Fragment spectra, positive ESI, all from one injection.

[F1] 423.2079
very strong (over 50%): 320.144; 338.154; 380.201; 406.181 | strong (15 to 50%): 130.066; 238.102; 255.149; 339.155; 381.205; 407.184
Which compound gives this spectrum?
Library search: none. No formula scored well. Precursor loses NH3 to 406.181, HNCO to 380.201. Low-mass fragments fit 130.066 C9H8N+. Commonly read as 130.066 (indole methylene), though other structures fit. tR 7.3 min.

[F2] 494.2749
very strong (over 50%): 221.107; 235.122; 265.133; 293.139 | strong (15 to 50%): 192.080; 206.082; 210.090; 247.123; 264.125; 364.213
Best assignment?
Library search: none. No formula scored well. tR 7.4 min.

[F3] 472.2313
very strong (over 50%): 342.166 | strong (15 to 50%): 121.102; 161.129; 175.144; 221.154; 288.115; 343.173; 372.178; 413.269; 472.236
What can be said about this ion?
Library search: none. No formula scored well. Low-mass fragments fit 121.102 C9H13+. tR 7.9 min.

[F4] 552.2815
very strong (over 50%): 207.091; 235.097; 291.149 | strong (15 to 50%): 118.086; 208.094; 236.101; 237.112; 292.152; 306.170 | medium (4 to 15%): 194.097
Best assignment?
Tentative composition C29H38N5O6+. (p = 0.59). tR 7.6 min.
Peak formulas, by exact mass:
- 118.086 C5H12NO2+
- 194.097 C14H12N+
- 207.091 C14H11N2+
- 291.149 C19H19N2O+

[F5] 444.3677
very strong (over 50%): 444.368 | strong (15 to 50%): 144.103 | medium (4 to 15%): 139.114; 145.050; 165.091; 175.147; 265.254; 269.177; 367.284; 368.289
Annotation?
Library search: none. No formula scored well. tR 9.5 min.

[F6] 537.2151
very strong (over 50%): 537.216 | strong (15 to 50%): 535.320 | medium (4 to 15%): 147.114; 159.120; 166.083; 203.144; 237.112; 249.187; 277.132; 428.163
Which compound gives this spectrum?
Tentative composition C31H31FN2NaO4+. Another ion of the same compound would help confirm this. tR 8.0 min.

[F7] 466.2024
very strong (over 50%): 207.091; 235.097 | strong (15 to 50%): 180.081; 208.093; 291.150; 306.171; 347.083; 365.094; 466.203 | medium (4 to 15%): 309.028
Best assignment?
Tentative composition C23H28N7O2S+. (p = 0.61). tR 7.4 min.
Peak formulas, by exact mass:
- 291.150 C19H19N2O+
- 365.094 C18H15N5O2S+•
- 466.203 C23H28N7O2S+ (precursor)

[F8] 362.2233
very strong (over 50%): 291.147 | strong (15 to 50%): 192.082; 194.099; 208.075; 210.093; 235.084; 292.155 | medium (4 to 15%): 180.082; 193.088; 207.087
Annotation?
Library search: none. No formula scored well. tR 7.4 min.

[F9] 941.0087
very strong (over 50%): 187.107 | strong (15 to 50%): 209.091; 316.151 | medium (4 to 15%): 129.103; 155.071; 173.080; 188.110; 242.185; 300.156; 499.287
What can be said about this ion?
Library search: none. No formula scored well. Low-mass fragments fit 155.071 C8H11O3+, 129.103 C6H13N2O+. tR 8.7 min.

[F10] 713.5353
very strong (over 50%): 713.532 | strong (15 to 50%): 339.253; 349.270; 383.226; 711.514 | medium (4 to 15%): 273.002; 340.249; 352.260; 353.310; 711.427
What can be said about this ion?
Tentative composition C42H74NaO7+. Another ion of the same compound would help confirm this. tR 12.7 min.

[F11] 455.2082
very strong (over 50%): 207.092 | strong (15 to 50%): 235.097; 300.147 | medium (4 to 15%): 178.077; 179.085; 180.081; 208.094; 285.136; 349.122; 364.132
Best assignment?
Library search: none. Ranked ion formulas (unconfirmed): C27H27N4O3+, score 0.11. tR 7.5 min.

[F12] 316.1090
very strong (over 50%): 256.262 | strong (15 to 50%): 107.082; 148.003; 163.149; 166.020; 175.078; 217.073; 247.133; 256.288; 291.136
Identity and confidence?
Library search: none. No formula scored well. tR 8.0 min.

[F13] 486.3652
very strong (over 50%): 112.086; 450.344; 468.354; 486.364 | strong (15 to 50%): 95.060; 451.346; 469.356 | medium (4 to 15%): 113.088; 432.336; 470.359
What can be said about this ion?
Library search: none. Ranked ion formulas (unconfirmed): C24H48N5O5+, score 0.15. Precursor loses H2O to 468.354, 2 H2O to 450.344. Low-mass fragments fit 112.086 C5H10N3+, 95.060 C5H7N2+. tR 6.5 min.

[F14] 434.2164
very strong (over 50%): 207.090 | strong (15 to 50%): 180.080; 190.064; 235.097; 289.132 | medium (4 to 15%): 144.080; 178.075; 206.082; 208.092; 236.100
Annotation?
Ion formula C24H28N5O3+; adduct and structure open. (p = 0.95). tR 7.1 min.
Candidates, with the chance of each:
- Valeryl-4-hydroxyvalsartan, CC(O)CCC(=O)N(Cc1ccc(-c2ccccc2-c2nn[nH]n2)cc1)C(C(=O)O)C(C)C as [M+H-H2O]+ 30%
- C=CCCC(=O)N(Cc1ccc(-c2ccccc2-c2nn[nH]n2)cc1)C(C(=O)O)C(C)C as [M+H]+ 27%
- not listed 43%
Peak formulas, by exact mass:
- 144.080 C10H10N+
- 180.080 C13H10N+
- 190.064 C14H8N+
- 206.082 C11H12NO3+
- 207.090 C14H11N2+
- 235.097 C14H11N4+
- 289.132 C19H17N2O+

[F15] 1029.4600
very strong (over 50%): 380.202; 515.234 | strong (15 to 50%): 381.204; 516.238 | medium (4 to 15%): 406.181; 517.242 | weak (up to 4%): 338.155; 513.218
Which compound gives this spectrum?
Ion C62H63F2N4O8+, likely [2M+H]+ of C31H31FN2O4; structure open. Another ion of the same compound would help confirm this. (p = 0.78). tR 8.0 min.

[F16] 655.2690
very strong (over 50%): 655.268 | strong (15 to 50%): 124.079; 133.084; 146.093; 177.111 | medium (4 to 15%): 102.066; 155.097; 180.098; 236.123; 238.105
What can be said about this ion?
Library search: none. No formula scored well. tR 6.9 min.

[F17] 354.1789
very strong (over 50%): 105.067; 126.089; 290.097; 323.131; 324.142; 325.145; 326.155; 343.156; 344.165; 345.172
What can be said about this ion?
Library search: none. No formula scored well. tR 6.6 min.

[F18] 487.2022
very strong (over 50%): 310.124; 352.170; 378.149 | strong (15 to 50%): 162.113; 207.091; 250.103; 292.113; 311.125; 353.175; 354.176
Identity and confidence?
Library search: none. No formula scored well. Low-mass fragments fit 162.113 C7H16NO3+. tR 7.5 min.

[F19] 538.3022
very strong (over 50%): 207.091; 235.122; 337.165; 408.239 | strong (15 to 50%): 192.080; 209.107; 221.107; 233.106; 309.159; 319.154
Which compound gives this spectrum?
Tentative composition C29H40N5O5+. (p = 0.69). tR 7.0 min.
Peak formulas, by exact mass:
- 192.080 C14H10N+
- 207.091 C14H11N2+
- 209.107 C14H13N2+
- 221.107 C15H13N2+
- 233.106 C16H13N2+
- 235.122 C16H15N2+
- 309.159 C19H21N2O2+
- 337.165 C19H21N4O2+
- 408.239 C23H30N5O2+

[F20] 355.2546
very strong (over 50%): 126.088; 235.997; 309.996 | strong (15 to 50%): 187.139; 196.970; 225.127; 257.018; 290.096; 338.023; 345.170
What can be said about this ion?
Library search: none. No formula scored well. tR 6.6 min.

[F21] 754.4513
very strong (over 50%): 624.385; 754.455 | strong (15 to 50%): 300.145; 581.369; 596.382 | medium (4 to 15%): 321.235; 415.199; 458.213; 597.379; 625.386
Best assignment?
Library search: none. No formula scored well. tR 10.5 min.

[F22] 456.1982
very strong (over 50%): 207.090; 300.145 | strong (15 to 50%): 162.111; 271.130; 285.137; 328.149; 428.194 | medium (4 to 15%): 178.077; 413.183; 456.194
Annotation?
Tentative composition C24H27N5NaO3+. Another ion of the same compound would help confirm this. (p = 0.53). tR 7.1 min.
Peak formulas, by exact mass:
- 178.077 C14H10+•
- 271.130 C15H20NaO3+
- 328.149 C15H21N4NaO3+•

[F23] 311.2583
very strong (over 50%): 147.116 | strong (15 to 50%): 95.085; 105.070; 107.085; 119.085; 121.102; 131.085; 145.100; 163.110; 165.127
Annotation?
A weak lead: FA 18:2;O methyl ester, C19H34O3, [M+H]+. (p = 0.53). tR 11.7 min.
Peak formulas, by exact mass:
- 95.085 C7H11+
- 105.070 C8H9+
- 107.085 C8H11+
- 119.085 C9H11+
- 131.085 C10H11+
- 145.100 C11H13+
- 147.116 C11H15+
- 165.127 C11H17O+

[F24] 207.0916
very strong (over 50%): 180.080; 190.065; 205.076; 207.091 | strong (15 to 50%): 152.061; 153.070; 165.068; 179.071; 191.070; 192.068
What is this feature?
Ion formula C14H11N2+; adduct and structure open. (p = 1.00). tR 7.5 min.
Peak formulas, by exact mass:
- 152.061 C12H8+•
- 153.070 C12H9+
- 180.080 C13H10N+
- 190.065 C14H8N+
- 192.068 C13H8N2+•
- 207.091 C14H11N2+ (precursor)

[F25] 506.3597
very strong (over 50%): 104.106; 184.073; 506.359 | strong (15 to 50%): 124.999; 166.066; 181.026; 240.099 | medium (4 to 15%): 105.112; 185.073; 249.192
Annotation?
A weak lead: LPC O-18:2, C26H52NO6P, [M+H]+. (p = 0.67). tR 9.8 min.
Peak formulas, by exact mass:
- 104.106 C5H14NO+
- 166.066 C12H8N+
- 181.026 C5H10O5P+
- 184.073 C5H15NO4P+
- 240.099 C8H19NO5P+
- 506.359 C26H53NO6P+ (precursor)

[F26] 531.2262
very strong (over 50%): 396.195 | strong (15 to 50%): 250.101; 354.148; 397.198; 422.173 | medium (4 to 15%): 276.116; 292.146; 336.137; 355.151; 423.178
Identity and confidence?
Tentative composition C31H32FN2O5+. (p = 0.58). tR 7.1 min.
Peak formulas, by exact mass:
- 250.101 C17H13FN+
- 276.116 C19H15FN+
- 336.137 C24H18NO+

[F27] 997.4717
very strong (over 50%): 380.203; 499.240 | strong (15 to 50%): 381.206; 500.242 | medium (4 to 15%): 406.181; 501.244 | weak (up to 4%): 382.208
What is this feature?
Tentatively CC(C)c1c(C(=O)Nc2ccccc2)c(-c2ccccc2)c(-c2ccc(F)cc2)n1CCCCC(=O)O (C31H31FN2O3, [2M+H]+). Another ion of the same compound would help confirm this. (p = 0.57). tR 9.4 min.

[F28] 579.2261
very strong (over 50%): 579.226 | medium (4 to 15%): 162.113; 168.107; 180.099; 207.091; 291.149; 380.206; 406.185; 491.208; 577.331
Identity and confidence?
Ion C33H33FN2NaO5+, likely [M+Na]+ of C33H33FN2O5; structure open. Likely class: Pyrroles. Another ion of the same compound would help confirm this. (p = 0.87). tR 7.3 min.
Peak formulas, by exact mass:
- 162.113 C7H16NO3+
- 180.099 C8H15NNaO2+
- 579.226 C33H33FN2NaO5+ (precursor)

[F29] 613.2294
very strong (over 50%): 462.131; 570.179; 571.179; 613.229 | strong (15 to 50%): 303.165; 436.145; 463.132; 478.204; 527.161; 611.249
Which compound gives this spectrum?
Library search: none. No formula scored well. Precursor loses C3H6 to 571.179. tR 8.0 min.

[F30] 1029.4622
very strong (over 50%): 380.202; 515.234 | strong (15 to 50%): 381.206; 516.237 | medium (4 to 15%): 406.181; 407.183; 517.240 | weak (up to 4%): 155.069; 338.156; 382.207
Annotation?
Ion C62H63F2N4O8+, likely [2M+H]+ of C31H31FN2O4; structure open. Another ion of the same compound would help confirm this. (p = 0.79). tR 9.2 min.

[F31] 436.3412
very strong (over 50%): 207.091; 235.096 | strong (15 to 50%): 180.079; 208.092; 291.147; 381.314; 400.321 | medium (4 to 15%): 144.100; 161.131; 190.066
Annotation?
Ion C26H46NO4+, likely [M+H]+ of C26H45NO4; structure open. tR 7.3 min.

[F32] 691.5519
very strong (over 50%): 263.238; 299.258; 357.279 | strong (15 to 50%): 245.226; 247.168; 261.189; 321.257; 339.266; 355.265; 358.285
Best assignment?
Ion C42H75O7+, likely [M+H]+ of C42H74O7; structure open. (p = 0.70). tR 12.6 min.
Peak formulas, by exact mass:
- 245.226 C18H29+
- 247.168 C16H23O2+
- 263.238 C18H31O+
- 299.258 C18H35O3+
- 321.257 C24H33+
- 339.266 C24H35O+
- 357.279 C24H37O2+

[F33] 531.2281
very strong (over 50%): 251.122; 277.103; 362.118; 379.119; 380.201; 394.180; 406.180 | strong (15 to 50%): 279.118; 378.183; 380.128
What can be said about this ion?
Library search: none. No formula scored well. tR 8.0 min.

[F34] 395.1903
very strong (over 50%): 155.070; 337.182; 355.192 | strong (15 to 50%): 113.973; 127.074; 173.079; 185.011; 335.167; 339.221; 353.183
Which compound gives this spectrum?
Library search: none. No formula scored well. Precursor loses C2H4O2 to 335.167. tR 10.4 min.

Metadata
The study covers: Homo sapiens, Rattus norvegicus
MS platform: maXis
Preparation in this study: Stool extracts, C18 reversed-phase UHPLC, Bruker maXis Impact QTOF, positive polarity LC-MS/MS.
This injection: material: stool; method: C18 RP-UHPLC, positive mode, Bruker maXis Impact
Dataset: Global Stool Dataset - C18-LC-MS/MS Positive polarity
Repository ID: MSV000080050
